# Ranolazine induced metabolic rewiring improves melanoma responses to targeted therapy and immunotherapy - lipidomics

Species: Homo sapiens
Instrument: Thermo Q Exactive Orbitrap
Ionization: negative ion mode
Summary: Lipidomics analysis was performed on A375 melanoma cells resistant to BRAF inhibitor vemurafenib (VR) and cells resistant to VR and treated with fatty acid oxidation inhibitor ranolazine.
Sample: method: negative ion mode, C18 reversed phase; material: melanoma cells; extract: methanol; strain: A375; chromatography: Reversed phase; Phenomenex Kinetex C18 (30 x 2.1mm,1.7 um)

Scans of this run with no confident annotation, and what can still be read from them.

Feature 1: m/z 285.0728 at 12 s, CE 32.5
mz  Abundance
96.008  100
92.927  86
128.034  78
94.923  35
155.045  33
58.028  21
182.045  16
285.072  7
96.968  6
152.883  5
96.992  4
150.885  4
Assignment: C11H13N2O7-; most likely C11H14N2O7 as [M-H]-. No structure assigned.

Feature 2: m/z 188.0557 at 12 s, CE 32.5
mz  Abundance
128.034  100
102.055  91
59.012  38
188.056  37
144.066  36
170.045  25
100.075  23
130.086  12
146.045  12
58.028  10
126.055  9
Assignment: Mass differences fit CO2 to 144.066, C2H4O2 to 128.034, C3H2O3 to 102.055, C5H7NO3 to 59.012.

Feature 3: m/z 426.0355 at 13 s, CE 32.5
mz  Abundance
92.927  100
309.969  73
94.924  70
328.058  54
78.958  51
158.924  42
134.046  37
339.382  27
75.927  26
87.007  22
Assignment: Likely inorganic or metal-containing ion.

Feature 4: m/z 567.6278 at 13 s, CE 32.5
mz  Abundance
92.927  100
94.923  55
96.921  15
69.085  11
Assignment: Likely inorganic or metal-containing ion.

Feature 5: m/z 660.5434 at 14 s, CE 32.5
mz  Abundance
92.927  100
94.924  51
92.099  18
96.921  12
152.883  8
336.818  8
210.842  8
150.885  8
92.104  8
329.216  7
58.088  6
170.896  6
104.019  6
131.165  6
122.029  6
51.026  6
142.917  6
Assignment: Likely inorganic or metal-containing ion.

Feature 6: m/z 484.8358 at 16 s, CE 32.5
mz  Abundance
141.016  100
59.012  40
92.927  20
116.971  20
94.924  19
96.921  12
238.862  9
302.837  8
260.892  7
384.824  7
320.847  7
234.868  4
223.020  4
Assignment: Likely inorganic or metal-containing ion. The spectrum may be mixed.

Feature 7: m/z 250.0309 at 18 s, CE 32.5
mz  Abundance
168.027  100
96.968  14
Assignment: Probably not a sample metabolite as such: salt cluster ion, C7H10NO6Na2-.

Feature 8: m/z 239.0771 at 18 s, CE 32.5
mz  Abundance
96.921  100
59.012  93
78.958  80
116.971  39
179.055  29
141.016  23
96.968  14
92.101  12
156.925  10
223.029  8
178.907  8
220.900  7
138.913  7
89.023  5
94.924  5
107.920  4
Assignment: Mass differences fit C6H12O6 to 59.012. The spectrum may be mixed.

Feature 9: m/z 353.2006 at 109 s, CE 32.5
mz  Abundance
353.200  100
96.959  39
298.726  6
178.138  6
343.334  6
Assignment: Tentative composition C16H33O6S-. This ion alone may not settle the call.

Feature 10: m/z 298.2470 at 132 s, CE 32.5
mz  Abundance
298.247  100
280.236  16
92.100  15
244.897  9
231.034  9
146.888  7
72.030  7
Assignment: Ion formula C18H33O3-; adduct and structure open. The selected precursor is its M+1 isotope peak.

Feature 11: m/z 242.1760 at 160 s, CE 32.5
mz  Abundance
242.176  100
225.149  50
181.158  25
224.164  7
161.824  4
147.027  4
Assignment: Mass differences fit NH3 to 225.149, H2O to 224.164.

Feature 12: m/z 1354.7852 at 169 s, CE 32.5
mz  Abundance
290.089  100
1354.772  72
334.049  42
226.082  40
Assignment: C65H116N3O26-; most likely C65H117N3O26 as [M-H]-. No structure assigned.
Assigned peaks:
1354.772 C65H116N3O26- (precursor)
290.089 C11H16NO8-
226.082 C9H12N3O4-
Structure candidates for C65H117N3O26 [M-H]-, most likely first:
GM2 d18:1/16:0, CCCCCCCCCCCCCC=CC(O)C(COC1OC(CO)C(OC2OC(CO)C(OC3OC(CO)C(O)C(O)C3NC(C)=O)C(OC3(C(=O)O)CC(O)C(NC(C)=O)C(C(O)C(O)CO)O3)C2O)C(O)C1O)NC(=O)CCCCCCCCCCCCCCC, p=30%
GM2 d20:1/14:0, CCCCCCCCCCCCCCCC=CC(O)C(COC1OC(CO)C(OC2OC(CO)C(OC3OC(CO)C(O)C(O)C3NC(C)=O)C(OC3(C(=O)O)CC(O)C(NC(C)=O)C(C(O)C(O)CO)O3)C2O)C(O)C1O)NC(=O)CCCCCCCCCCCCC, p=7%
CCCCCCCCCCCCCC=CC(O)C(COC1OC(CO)C(OC2OC(CO)C(OC3OC(COC4(C(=O)O)CC(O)C(NC(C)=O)C(C(O)C(O)CO)O4)C(O)C(O)C3NC(C)=O)C(O)C2O)C(O)C1O)NC(=O)CCCCCCCCCCCCCCC, p=6%
GM2 d18:0/16:1, CCCCCCCCCC=CCCCCC(=O)NC(COC1OC(CO)C(OC2OC(CO)C(OC3OC(CO)C(O)C(O)C3NC(C)=O)C(OC3(C(=O)O)CC(O)C(NC(C)=O)C(C(O)C(O)CO)O3)C2O)C(O)C1O)C(O)CCCCCCCCCCCCCCC, p=6%
GM2 d20:0/14:1, CCCCC=CCCCCCCCC(=O)NC(COC1OC(CO)C(OC2OC(CO)C(OC3OC(CO)C(O)C(O)C3NC(C)=O)C(OC3(C(=O)O)CC(O)C(NC(C)=O)C(C(O)C(O)CO)O3)C2O)C(O)C1O)C(O)CCCCCCCCCCCCCCCCC, p=5%
not listed, p=46%

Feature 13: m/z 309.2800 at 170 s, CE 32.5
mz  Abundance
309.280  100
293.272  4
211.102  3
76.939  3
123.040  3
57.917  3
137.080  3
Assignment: Tentative composition C20H37O2-.

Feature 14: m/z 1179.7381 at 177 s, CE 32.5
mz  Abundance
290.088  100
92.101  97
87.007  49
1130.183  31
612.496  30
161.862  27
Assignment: [M-H]- of C59H108N2O21; a weak lead is GM3 d18:1/18:0, CCCCCCCCCCCCCC=CC(O)C(COC1OC(CO)C(OC2OC(CO)C(O)C(OC3(C(=O)O)CC(O)C(NC(C)=O)C(C(O)C(O)CO)O3)C2O)C(O)C1O)NC(=O)CCCCCCCCCCCCCCCCC or something close to it. Much of the strong signal is not assigned to this ion.

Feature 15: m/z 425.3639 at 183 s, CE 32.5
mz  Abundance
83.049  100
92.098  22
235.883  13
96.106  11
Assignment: Tentative composition C26H49O4-. This scan alone may not settle the call. Much of the strong signal is not assigned to this ion.

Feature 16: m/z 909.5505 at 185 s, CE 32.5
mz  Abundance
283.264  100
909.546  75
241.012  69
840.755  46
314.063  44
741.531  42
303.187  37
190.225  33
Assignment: Likely the lipid PI 40:6 (C49H83O13P, [M-H]-).
Assigned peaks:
909.546 C49H82O13P- (precursor)
741.531 C45H73O8-
314.063 C13H14O9-•
283.264 C18H35O2-
241.012 C6H10O8P-
